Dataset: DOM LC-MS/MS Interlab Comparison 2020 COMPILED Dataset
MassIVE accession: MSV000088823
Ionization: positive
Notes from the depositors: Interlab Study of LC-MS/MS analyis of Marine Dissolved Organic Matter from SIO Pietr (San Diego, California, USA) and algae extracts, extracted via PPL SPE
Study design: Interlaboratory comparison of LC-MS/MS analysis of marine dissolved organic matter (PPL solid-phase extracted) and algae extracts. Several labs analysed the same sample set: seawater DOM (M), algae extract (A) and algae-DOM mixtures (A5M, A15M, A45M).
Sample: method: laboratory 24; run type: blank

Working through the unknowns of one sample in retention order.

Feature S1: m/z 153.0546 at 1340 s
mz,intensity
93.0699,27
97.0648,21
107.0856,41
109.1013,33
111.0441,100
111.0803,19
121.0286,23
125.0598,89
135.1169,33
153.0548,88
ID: C8H9O3+; most likely C8H8O3 as [M+H]+. No structure assigned.
Annotated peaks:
- 97.0648 = C6H9O+
- 111.0441 = C6H7O2+
- 121.0286 = C7H5O2+
- 125.0598 = C7H9O2+
- 153.0548 = C8H9O3+ precursor

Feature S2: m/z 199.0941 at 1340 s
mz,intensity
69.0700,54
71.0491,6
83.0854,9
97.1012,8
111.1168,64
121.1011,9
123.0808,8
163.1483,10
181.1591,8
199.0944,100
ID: Best ion formula, uncertain: C8H16NaO4+.
Annotated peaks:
- 69.0700 = C5H9+
- 71.0491 = C4H7O+
- 83.0854 = C6H11+
- 97.1012 = C7H13+
- 123.0808 = C8H11O+
- 199.0944 = C8H16NaO4+ precursor

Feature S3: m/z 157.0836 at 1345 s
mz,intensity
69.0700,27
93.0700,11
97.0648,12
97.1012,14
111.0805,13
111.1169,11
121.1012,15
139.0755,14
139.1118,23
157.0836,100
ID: C6H14NaO3+; most likely C6H14O3 as [M+Na]+. No structure assigned.

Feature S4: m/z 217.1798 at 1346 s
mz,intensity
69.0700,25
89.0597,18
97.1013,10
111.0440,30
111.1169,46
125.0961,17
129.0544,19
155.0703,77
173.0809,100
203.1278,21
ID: C12H25O3+; most likely C12H24O3 as [M+H]+. No structure assigned.

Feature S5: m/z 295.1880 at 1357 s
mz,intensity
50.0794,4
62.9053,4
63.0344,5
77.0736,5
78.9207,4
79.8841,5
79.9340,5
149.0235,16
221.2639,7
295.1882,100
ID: The ion is C15H28NaO4+. Another ion of the same compound would help confirm this.

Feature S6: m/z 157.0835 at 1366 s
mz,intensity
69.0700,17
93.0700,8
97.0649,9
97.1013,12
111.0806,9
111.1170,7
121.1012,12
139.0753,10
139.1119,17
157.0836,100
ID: C6H14NaO3+; most likely C6H14O3 as [M+Na]+. No structure assigned.

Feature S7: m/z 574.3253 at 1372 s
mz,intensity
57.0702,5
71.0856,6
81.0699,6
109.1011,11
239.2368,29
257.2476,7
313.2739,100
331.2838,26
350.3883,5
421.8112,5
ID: A weak lead: SQMG 16:0, C25H48O11S, [M+NH4]+.
Annotated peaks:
- 57.0702 = C4H9+
- 71.0856 = C5H11+
- 81.0699 = C6H9+
- 109.1011 = C8H13+
- 239.2368 = C16H31O+
- 257.2476 = C16H33O2+
- 313.2739 = C19H37O3+
- 331.2838 = C19H39O4+

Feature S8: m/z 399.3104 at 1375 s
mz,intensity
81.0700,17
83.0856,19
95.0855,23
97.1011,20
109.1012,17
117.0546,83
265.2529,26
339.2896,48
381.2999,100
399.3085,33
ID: Best ion formula, uncertain: C23H43O5+.
Annotated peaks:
- 81.0700 = C6H9+
- 83.0856 = C6H11+
- 95.0855 = C7H11+
- 97.1011 = C7H13+
- 109.1012 = C8H13+
- 117.0546 = C5H9O3+
- 265.2529 = C18H33O+
- 339.2896 = C21H39O3+
- 381.2999 = C23H41O4+
- 399.3085 = C23H43O5+ precursor

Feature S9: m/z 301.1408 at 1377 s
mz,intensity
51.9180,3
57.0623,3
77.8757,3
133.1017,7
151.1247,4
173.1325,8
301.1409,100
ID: [M+Na]+ of C16H22O4; a weak lead is Dibutyl phthalate, CCCCOC(=O)c1ccccc1C(=O)OCCCC or something close to it. Class: Benzene and substituted derivatives. Another ion of the same compound would help confirm this.
Annotated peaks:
- 133.1017 = C10H13+
- 173.1325 = C13H17+
- 301.1409 = C16H22NaO4+ precursor

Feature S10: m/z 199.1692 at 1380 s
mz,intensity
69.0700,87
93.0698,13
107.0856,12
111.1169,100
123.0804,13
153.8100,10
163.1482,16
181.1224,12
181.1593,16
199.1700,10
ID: C12H23O2+; most likely C12H22O2 as [M+H]+. No structure assigned.
Chance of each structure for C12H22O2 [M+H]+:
- 1-Octen-3-yl butyrate, C=CC(CCCCC)OC(=O)CCC (13%)
- other (87%)
Annotated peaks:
- 69.0700 = C5H9+
- 93.0698 = C7H9+
- 107.0856 = C8H11+
- 111.1169 = C8H15+
- 163.1482 = C12H19+
- 181.1593 = C12H21O+
- 199.1700 = C12H23O2+ precursor

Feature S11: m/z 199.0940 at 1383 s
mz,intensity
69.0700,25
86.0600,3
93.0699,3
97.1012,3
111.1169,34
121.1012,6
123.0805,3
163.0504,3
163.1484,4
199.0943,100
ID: Best ion formula, uncertain: C8H16NaO4+.
Annotated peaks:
- 69.0700 = C5H9+
- 93.0699 = C7H9+
- 97.1012 = C7H13+
- 123.0805 = C8H11O+
- 199.0943 = C8H16NaO4+ precursor

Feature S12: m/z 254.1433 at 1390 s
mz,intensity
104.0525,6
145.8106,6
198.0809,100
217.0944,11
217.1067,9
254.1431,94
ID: Likely Irgarol, CSc1nc(NC2CC2)nc(NC(C)(C)C)n1 or a close isomer (C11H19N5S, [M+H]+). Class: Triazines.
Chance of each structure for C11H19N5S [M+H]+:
- Irgarol, CSc1nc(NC2CC2)nc(NC(C)(C)C)n1 (25%)
- C=CCNc1nc(NC(C)(C)C)nc(SC)n1 (in silico) (6%)
- other (69%)
Annotated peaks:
- 104.0525 = C4H10NS+
- 198.0809 = C7H12N5S+
- 254.1431 = C11H20N5S+ precursor

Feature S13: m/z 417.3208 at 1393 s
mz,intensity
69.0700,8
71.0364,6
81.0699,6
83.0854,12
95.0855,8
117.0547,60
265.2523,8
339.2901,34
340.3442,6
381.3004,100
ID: Best ion formula, uncertain: C23H45O6+.
Annotated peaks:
- 69.0700 = C5H9+
- 81.0699 = C6H9+
- 83.0854 = C6H11+
- 95.0855 = C7H11+
- 117.0547 = C5H9O3+
- 265.2523 = C18H33O+
- 339.2901 = C21H39O3+
- 381.3004 = C23H41O4+

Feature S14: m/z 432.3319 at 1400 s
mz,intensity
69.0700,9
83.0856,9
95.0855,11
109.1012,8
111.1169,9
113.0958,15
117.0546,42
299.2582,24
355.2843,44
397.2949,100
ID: Best ion formula, uncertain: C23H46NO6+.
Annotated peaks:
- 69.0700 = C5H9+
- 83.0856 = C6H11+
- 95.0855 = C7H11+
- 109.1012 = C8H13+
- 111.1169 = C8H15+
- 113.0958 = C7H13O+
- 117.0546 = C5H9O3+
- 299.2582 = C18H35O3+
- 355.2843 = C21H39O4+
- 397.2949 = C23H41O5+

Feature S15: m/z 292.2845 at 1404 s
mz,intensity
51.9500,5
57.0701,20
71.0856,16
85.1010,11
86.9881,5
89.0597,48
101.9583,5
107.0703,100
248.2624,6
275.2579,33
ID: [M+NH4]+ of C16H34O3; a weak lead is 2-(2-dodecoxyethoxy)ethanol, CCCCCCCCCCCCOCCOCCO or something close to it. Class: Organooxygen compounds.
Chance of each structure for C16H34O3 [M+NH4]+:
- 2-(2-dodecoxyethoxy)ethanol, CCCCCCCCCCCCOCCOCCO (52%)
- 2-[2-(10-methylundecoxy)ethoxy]ethanol, CC(C)CCCCCCCCCOCCOCCO (4%)
- 2-[2-(9-methylundecoxy)ethoxy]ethanol, CCC(C)CCCCCCCCOCCOCCO (3%)
- other (41%)
Annotated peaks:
- 57.0701 = C4H9+
- 71.0856 = C5H11+
- 85.1010 = C6H13+
- 107.0703 = C4H11O3+
- 275.2579 = C16H35O3+

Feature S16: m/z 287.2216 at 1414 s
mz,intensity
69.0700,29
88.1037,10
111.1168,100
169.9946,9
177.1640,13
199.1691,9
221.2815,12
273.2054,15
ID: Likely 2,2,4-Trimethyl-1,3-pentadienol diisobutyrate, CC(C)C(=O)OCC(C)(C)C(OC(=O)C(C)C)C(C)C or a close isomer (C16H30O4, [M+H]+). Class: Carboxylic acids and derivatives.
Chance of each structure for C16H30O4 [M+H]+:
- 2,2,4-Trimethyl-1,3-pentadienol diisobutyrate, CC(C)C(=O)OCC(C)(C)C(OC(=O)C(C)C)C(C)C (44%)
- other (56%)
Annotated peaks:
- 69.0700 = C5H9+
- 111.1168 = C8H15+
- 177.1640 = C13H21+
- 199.1691 = C12H23O2+
- 273.2054 = C15H29O4+

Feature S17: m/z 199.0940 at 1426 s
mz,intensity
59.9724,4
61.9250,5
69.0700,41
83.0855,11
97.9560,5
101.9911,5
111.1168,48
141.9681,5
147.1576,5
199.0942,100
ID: Best ion formula, uncertain: C8H16NaO4+.
Annotated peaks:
- 69.0700 = C5H9+
- 83.0855 = C6H11+
- 199.0942 = C8H16NaO4+ precursor

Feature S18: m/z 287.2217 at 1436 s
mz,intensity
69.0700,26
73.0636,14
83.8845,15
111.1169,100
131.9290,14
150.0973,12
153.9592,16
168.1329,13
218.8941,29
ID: [M+H]+ of C16H30O4; best candidate, uncertain: 2,2,4-Trimethyl-1,3-pentadienol diisobutyrate, CC(C)C(=O)OCC(C)(C)C(OC(=O)C(C)C)C(C)C.
Chance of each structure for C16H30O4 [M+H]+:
- 2,2,4-Trimethyl-1,3-pentadienol diisobutyrate, CC(C)C(=O)OCC(C)(C)C(OC(=O)C(C)C)C(C)C (65%)
- CCCC(=O)OC(C(C)C)C(C)(C)COC(=O)C(C)C (7%)
- 2,4,4-trimethylpentane-1,3-diyl bis(2-methylpropanoate), CC(C)C(=O)OCC(C)C(OC(=O)C(C)C)C(C)(C)C (4%)
- other (24%)
Annotated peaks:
- 69.0700 = C5H9+
- 111.1169 = C8H15+

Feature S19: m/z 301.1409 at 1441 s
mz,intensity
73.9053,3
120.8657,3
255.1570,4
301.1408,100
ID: The ion is C16H22NaO4+. Another ion of the same compound would help confirm this.

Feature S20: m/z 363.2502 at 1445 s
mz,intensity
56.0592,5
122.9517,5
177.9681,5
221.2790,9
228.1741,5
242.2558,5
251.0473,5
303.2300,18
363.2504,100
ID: Best ion formula, uncertain: C20H36NaO4+. A better scan would help confirm this.

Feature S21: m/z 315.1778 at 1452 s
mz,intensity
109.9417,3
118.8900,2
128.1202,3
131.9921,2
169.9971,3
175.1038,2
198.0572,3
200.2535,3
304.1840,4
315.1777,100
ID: Best ion formula, uncertain: C14H28NaO6+.

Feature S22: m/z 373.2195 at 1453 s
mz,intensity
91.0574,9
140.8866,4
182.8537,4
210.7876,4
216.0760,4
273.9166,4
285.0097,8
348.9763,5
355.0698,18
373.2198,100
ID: Reads as siloxane background ion. A better scan would help confirm this.

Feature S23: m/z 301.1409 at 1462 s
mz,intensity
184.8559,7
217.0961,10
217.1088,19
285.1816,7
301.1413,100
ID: The ion is C16H22NaO4+. Another ion of the same compound would help confirm this.

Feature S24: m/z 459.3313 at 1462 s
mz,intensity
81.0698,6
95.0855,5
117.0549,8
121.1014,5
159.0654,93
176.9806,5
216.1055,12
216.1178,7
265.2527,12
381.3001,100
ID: Best ion formula, uncertain: C25H47O7+.
Annotated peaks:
- 81.0698 = C6H9+
- 95.0855 = C7H11+
- 117.0549 = C5H9O3+
- 121.1014 = C9H13+
- 159.0654 = C7H11O4+
- 265.2527 = C18H33O+
- 381.3001 = C23H41O4+

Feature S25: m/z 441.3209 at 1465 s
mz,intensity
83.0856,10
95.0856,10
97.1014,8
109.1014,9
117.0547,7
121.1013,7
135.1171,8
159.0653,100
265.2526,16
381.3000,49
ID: C25H45O6+; most likely C25H44O6 as [M+H]+. No structure assigned.
Annotated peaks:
- 83.0856 = C6H11+
- 95.0856 = C7H11+
- 97.1014 = C7H13+
- 109.1014 = C8H13+
- 117.0547 = C5H9O3+
- 121.1013 = C9H13+
- 135.1171 = C10H15+
- 159.0653 = C7H11O4+
- 265.2526 = C18H33O+
- 381.3000 = C23H41O4+

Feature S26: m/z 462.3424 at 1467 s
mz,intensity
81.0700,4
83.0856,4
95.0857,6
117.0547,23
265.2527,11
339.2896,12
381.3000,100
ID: C24H48NO7+; most likely C24H44O7 as [M+NH4]+. No structure assigned.
Annotated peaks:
- 81.0700 = C6H9+
- 83.0856 = C6H11+
- 95.0857 = C7H11+
- 117.0547 = C5H9O3+
- 265.2527 = C18H33O+
- 339.2896 = C21H39O3+
- 381.3000 = C23H41O4+

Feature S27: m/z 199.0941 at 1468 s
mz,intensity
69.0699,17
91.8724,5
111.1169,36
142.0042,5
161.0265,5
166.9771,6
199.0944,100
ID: Small ions: 69.0699 C5H9+. No confident formula. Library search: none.

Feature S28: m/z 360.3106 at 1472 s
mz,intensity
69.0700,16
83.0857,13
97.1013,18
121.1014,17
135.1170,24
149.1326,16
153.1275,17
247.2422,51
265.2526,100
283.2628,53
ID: [M+NH4]+ of C20H38O4; a weak lead is 12-acetyloxyoctadecanoic acid, CCCCCCC(CCCCCCCCCCC(=O)O)OC(C)=O or something close to it. Class: Fatty Acyls.
Annotated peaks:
- 69.0700 = C5H9+
- 83.0857 = C6H11+
- 97.1013 = C7H13+
- 121.1014 = C9H13+
- 135.1170 = C10H15+
- 149.1326 = C11H17+
- 153.1275 = C10H17O+
- 247.2422 = C18H31+
- 265.2526 = C18H33O+
- 283.2628 = C18H35O2+

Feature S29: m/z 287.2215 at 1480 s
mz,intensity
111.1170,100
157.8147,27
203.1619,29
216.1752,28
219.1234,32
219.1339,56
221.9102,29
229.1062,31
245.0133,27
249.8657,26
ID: [M+H]+ of C16H30O4; best candidate, uncertain: 2,2,4-Trimethyl-1,3-pentadienol diisobutyrate, CC(C)C(=O)OCC(C)(C)C(OC(=O)C(C)C)C(C)C.

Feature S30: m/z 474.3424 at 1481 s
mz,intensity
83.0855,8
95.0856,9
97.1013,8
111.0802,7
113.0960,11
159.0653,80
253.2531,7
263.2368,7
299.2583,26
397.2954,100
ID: Best ion formula, uncertain: C25H48NO7+.
Annotated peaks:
- 83.0855 = C6H11+
- 95.0856 = C7H11+
- 97.1013 = C7H13+
- 111.0802 = C7H11O+
- 113.0960 = C7H13O+
- 159.0653 = C7H11O4+
- 253.2531 = C17H33O+
- 263.2368 = C18H31O+
- 299.2583 = C18H35O3+
- 397.2954 = C23H41O5+
